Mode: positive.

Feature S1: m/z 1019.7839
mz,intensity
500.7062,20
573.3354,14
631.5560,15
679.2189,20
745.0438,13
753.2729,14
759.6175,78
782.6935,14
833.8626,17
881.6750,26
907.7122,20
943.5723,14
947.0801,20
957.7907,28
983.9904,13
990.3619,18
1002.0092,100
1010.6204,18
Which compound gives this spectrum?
Tentative composition C59H107N2O11+. Another ion of the same compound would help confirm this. RT = 2969 s

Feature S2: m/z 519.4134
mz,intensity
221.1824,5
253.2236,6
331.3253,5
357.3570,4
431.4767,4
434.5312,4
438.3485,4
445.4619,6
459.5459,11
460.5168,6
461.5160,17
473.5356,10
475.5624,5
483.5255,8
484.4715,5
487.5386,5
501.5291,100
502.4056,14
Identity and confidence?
Tentative composition C31H55N2O4+. This scan alone may not settle the call. RT = 2976 s

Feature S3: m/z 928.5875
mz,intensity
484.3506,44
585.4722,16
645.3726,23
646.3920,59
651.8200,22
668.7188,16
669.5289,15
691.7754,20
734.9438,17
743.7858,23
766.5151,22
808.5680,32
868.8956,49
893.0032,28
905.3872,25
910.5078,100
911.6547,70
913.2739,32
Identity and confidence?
Tentative composition C49H87NO13P+. RT = 2967 s

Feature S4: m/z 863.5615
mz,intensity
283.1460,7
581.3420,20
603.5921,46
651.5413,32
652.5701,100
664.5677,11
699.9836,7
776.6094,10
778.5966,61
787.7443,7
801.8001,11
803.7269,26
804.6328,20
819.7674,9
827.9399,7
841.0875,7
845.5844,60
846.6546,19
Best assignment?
Tentative composition C45H84O13P+. Another ion of the same compound would help confirm this. RT = 2990 s

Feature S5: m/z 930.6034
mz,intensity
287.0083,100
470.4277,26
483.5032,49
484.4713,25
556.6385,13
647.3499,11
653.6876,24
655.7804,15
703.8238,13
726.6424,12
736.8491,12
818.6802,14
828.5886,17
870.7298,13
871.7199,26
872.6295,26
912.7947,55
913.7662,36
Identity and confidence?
Tentative composition C49H89NO13P+. This scan alone may not settle the call. RT = 3037 s

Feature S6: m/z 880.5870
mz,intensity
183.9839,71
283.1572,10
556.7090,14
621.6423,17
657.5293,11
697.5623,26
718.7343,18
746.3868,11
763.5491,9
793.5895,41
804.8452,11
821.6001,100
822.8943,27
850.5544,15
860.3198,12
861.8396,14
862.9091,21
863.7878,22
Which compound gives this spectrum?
Tentative composition C45H87NO13P+. RT = 3026 s

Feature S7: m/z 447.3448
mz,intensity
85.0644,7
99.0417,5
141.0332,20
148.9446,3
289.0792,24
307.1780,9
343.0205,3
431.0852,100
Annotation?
Tentative composition C28H47O4+. Some main peaks are unassigned, so the spectrum may be mixed. RT = 3047 s

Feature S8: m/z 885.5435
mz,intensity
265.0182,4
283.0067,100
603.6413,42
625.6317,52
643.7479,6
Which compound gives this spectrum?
Ion C45H83NaO13P+, likely [M+Na]+ of C45H83O13P; structure open. This scan alone may not settle the call. (p = 0.75). RT = 2974 s

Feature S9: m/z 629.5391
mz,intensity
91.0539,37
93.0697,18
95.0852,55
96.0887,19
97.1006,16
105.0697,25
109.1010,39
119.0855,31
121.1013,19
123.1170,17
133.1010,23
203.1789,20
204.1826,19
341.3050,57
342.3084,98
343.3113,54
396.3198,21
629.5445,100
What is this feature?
Tentative composition C41H71O4+. What was isolated is the M+2 isotope of that ion. (p = 0.79). RT = 3010 s

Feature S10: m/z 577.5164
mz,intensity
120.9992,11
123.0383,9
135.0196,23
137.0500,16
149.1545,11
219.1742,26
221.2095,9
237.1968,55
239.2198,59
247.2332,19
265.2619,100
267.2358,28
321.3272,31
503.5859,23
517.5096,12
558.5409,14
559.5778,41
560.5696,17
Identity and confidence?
Ion formula C37H69O4+; adduct and structure open. This scan alone may not settle the call. RT = 2977 s

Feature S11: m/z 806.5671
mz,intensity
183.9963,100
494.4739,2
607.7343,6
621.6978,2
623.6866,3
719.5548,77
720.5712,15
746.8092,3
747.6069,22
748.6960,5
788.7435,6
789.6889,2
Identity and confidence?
Tentative composition C46H81NO8P+. This scan alone may not settle the call. RT = 2997 s

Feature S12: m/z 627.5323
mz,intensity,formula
91.0539,15,C7H7+
93.0696,9,C7H9+
95.0853,27,C7H11+
97.1010,10,C7H13+
105.0698,14,C8H9+
107.0853,8,C8H11+
109.1011,17,C8H13+
117.0698,8,C9H9+
119.0855,22,C9H11+
121.1012,9,C9H13+
123.1168,10,C9H15+
131.0856,9,C10H11+
133.1013,17,C10H13+
147.1169,8,C11H15+
203.1794,20,C15H23+
341.3049,100,C21H41O3+
395.3154,10,C24H43O4+
627.5345,39,precursor
What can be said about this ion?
Tentative composition C41H71O4+. RT = 3000 s

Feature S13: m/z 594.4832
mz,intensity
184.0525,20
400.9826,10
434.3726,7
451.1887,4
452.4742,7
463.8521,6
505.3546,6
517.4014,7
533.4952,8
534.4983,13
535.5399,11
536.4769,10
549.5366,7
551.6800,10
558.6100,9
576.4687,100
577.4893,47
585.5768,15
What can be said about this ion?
Ion formula C32H69NO6P+; adduct and structure open. This scan alone may not settle the call. RT = 2970 s

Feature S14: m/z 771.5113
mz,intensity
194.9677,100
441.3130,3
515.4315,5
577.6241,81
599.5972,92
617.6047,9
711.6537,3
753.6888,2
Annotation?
Tentative composition C42H76O10P+. This scan alone may not settle the call. Some main peaks are unassigned, so the spectrum may be mixed. RT = 2992 s

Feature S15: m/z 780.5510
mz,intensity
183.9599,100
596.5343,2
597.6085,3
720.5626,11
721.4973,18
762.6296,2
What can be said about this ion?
Tentative composition C44H79NO8P+. Some main peaks are unassigned, so the spectrum may be mixed. RT = 2995 s

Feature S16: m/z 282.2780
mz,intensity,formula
95.0853,8,C7H11+
97.1010,12,C7H13+
100.0755,5,C5H10NO+
109.1011,7,C8H13+
111.1167,10,C8H15+
114.0913,10,C6H12NO+
121.1012,7,C9H13+
125.0961,5,C8H13O+
128.1070,9,C7H14NO+
135.1169,11,C10H15+
142.1228,6,C8H16NO+
149.1326,10,C11H17+
156.1384,5,C9H18NO+
163.1483,7,
177.1639,5,
247.2422,34,C18H31+ (H2O + NH3 lost)
265.2528,32,C18H33O+ (NH3 lost)
282.2792,100,precursor
What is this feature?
A weak lead: FA 18:1 amide, C18H35NO, [M+H]+. (p = 0.61). RT = 2959 s

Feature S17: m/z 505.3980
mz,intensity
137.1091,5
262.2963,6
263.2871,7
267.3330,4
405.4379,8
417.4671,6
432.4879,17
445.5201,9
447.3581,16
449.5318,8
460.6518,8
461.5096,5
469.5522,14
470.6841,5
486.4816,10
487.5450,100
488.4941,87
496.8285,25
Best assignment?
Ion formula C30H53N2O4+; adduct and structure open. This scan alone may not settle the call. RT = 3063 s

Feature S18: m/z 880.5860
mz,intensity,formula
183.9578,16,
269.0077,3,
286.9322,100,C4H2NO12P+•
569.3204,5,
597.2134,3,
617.6750,2,
625.3467,4,
793.6132,4,
821.6042,5,
862.7590,5,
863.6414,5,
Annotation?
Tentative composition C45H87NO13P+. Another ion of the same compound would help confirm this. (p = 0.77). RT = 2964 s

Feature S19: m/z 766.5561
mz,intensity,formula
184.0322,20,
375.1954,4,
392.3707,5,
403.3449,8,
413.3711,5,
526.4742,5,
577.5737,4,
579.5923,8,
580.5839,4,
581.6979,5,
625.5216,100,
668.6767,11,
692.5836,5,
707.5574,45,C39H80O8P+ (CHNO2 lost)
708.6450,10,
723.6476,4,
748.6283,33,
749.5477,20,
Which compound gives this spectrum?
Tentative composition C40H81NO10P+. (p = 0.58). RT = 2988 s

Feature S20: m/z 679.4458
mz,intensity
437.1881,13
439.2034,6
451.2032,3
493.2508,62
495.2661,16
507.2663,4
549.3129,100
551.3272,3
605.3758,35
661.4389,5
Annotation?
Ranked ion formulas (unconfirmed): C42H64O5P+, score 0.41; C32H63N4O11+, score 0.09. RT = 3011 s

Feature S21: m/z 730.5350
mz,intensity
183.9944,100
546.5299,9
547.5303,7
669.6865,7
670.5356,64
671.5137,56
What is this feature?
Tentative composition C40H77NO8P+. This scan alone may not settle the call. RT = 3064 s

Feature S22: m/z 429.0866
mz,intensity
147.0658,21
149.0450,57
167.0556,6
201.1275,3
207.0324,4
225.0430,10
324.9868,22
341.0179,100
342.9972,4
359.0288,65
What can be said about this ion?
Reads as siloxane background ion. (p = 0.95). RT = 3032 s

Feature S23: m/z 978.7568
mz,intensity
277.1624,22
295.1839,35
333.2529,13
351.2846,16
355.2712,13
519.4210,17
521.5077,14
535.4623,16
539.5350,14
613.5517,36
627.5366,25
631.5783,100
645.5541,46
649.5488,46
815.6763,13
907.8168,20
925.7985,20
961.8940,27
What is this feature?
Tentative composition C57H104NO11+. This scan alone may not settle the call. RT = 2961 s

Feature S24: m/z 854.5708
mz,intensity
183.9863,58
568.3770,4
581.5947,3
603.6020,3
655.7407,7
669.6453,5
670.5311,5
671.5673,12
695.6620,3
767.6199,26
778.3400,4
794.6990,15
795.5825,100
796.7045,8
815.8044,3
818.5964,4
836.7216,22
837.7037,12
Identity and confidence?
Tentative composition C43H85NO13P+. Another ion of the same compound would help confirm this. RT = 2981 s

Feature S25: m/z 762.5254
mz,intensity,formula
124.9997,2,
184.0733,100,C5H15NO4P+
185.0769,12,
186.0776,4,
577.5186,16,C37H69O4+
606.6528,2,
621.4860,4,
Identity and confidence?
Ion C40H77NO10P+, likely [M+H]+ of C40H76NO10P; structure open. (p = 0.96). RT = 2992 s

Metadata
Source: Homo sapiens
MS platform: LTQ Orbitrap Velos
Time: 0 hours
Treatment: MERS-CoV expressing RFP infection
Method: lipidomics, positive mode
Material: Calu-3 2B4 cells
Dataset: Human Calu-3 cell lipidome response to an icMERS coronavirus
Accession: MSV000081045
